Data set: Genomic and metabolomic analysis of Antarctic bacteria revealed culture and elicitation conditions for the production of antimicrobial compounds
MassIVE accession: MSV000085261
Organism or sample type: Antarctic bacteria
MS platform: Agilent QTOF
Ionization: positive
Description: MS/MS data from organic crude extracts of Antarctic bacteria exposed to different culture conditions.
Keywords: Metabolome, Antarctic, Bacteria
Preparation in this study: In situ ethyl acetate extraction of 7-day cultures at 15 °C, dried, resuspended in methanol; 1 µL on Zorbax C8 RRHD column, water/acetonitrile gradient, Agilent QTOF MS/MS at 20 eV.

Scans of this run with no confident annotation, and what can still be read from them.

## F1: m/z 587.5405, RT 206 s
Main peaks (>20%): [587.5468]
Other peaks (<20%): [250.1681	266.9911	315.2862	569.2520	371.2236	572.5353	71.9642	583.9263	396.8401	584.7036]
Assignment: Tentative composition C36H72N2NaO2+. This ion alone may not settle the call.

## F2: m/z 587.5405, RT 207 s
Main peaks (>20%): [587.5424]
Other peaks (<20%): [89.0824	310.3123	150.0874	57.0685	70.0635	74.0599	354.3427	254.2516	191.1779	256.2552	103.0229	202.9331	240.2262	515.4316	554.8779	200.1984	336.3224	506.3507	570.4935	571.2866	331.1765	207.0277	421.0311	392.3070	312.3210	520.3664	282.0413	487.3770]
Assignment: Tentative composition C36H72N2NaO2+. This ion alone may not settle the call.

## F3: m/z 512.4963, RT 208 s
Main peaks (>20%): [512.5004 [precursor]]
Other peaks (<20%): [283.2607 [C18H35O2+]	256.2630 [C16H34NO+]	257.2632	391.3972	228.2332 [C14H30NO+]	71.0832	272.2608	69.0706 [C5H9+]	284.2713	388.2151	293.2148	258.2648	284.3018	155.0843	67.0541 [C5H7+]	70.0631	253.2063	378.3199	105.0697	251.1802	247.1302	390.2601]
Assignment: Tentative composition C32H66NO3+. This scan alone may not settle the call.

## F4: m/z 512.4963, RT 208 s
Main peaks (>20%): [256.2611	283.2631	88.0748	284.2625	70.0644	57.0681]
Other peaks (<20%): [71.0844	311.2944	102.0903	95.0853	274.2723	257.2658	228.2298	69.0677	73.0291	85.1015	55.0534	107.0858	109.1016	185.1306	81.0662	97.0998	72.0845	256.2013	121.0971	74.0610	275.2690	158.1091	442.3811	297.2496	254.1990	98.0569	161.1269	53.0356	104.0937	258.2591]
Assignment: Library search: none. No formula scored well. By mass alone: 109.1016 C8H13+, 107.0858 C8H11+, 95.0853 C7H11+, 88.0748 C4H10NO+, 85.1015 C6H13+, 73.0291 C3H5O2+, 71.0844 C5H11+, 70.0644 C4H8N+, 57.0681 C4H9+, 55.0534 C4H7+. Possible markers: 70.0644 (proline immonium).

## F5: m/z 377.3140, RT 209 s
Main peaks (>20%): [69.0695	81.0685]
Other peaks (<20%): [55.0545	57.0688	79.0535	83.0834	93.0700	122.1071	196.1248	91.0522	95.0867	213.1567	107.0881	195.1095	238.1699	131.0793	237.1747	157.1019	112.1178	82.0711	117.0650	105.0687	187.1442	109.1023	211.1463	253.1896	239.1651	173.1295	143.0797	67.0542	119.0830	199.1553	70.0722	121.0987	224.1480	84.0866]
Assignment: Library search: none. Ranked ion formulas (unconfirmed): C23H41N2O2+ 0.38. By mass alone: 95.0867 C7H11+, 93.0700 C7H9+, 69.0695 C5H9+, 57.0688 C4H9+, 55.0545 C4H7+.

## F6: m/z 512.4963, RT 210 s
Main peaks (>20%): [283.2630 [C18H35O2+]	256.2626 [C16H34NO+]	57.0703 [C4H9+]	88.0759 [C4H10NO+]	70.0643 [C4H8N+]	284.2655	102.0912 [C5H12NO+]	257.2682]
Other peaks (<20%): [89.0731	71.0860 [C5H11+]	69.0714	228.2358	97.1003 [C7H13+]	119.0833	55.0536 [C4H7+]	85.1009 [C6H13+]	274.2707 [C16H36NO2+]	199.1469	147.1170 [C11H15+]	255.2305 [C16H31O2+]	311.2930 [C20H39O2+]	74.0602 [C3H8NO+]	90.0877	256.2314	99.0766	163.0612	58.0711	184.2017	109.1031	106.0846 [C4H12NO2+]	246.2503	163.0788	227.1993 [C14H27O2+]	73.0265	242.2415	81.0682]
Assignment: Tentative composition C32H66NO3+. This scan alone may not settle the call.

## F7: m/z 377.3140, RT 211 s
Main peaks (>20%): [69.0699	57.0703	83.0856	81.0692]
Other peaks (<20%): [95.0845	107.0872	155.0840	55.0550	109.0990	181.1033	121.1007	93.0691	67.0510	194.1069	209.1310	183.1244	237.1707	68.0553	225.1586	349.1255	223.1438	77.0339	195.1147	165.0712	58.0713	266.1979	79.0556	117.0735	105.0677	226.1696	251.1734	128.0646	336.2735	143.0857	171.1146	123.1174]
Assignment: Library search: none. Ranked ion formulas (unconfirmed): C23H41N2O2+ 0.42. By mass alone: 83.0856 C6H11+, 69.0699 C5H9+, 57.0703 C4H9+, 55.0550 C4H7+.

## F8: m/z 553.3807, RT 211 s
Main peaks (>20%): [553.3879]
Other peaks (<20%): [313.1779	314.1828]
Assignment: [M+Na]+ of C33H54O5; a weak lead is vitamin e succinate, Cc1c(C)c2c(c(C)c1OC(=O)CCC(=O)O)CCC(C)(CCCC(C)CCCC(C)CCCC(C)C)O2 or something close to it. Class: Prenol lipids. This scan alone may not settle the call.
Possible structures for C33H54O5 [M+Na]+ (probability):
- vitamin e succinate, Cc1c(C)c2c(c(C)c1OC(=O)CCC(=O)O)CCC(C)(CCCC(C)CCCC(C)CCCC(C)C)O2 0.61
- other 0.39
